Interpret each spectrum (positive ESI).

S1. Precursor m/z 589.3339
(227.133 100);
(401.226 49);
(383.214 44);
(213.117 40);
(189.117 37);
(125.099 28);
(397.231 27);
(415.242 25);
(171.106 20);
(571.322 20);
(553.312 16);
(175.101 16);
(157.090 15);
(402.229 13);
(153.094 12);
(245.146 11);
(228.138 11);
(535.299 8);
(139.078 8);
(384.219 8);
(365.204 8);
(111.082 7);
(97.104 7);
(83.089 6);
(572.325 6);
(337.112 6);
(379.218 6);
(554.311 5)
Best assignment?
Neutral losses: H2O to 571.322, 2 H2O to 553.312. Small ions: 111.082 C7H11O+. Formula: undetermined. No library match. RT = 5.6 min

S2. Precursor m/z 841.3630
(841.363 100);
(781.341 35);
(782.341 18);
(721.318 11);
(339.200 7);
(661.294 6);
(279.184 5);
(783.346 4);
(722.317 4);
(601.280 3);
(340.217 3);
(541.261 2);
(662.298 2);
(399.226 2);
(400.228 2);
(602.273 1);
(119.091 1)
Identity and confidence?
Neutral losses: C2H4O2 to 781.341, C6H12O6 to 661.294. Formula: undetermined. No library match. RT = 5.7 min

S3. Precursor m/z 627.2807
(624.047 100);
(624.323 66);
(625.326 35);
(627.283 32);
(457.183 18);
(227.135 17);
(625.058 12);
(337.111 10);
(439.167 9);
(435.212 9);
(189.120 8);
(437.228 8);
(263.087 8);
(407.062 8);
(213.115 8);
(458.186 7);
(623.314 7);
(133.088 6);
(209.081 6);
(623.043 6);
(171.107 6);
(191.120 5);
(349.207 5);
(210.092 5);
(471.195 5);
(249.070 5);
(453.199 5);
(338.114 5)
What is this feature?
Best ion formula, uncertain: C29H48KO12+. Another ion of the same compound would help confirm this. Some main peaks are unassigned, so the spectrum may be mixed. RT = 5.7 min

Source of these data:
Organism or sample type: Homo sapiens
Instrument: maXis
Preparation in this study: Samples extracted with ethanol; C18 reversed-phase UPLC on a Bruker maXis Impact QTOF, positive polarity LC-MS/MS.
Method: C18 RP-UPLC maXis Impact positive mode
Clinical group: healthy late preterm infant
Material: skin swab
Accession: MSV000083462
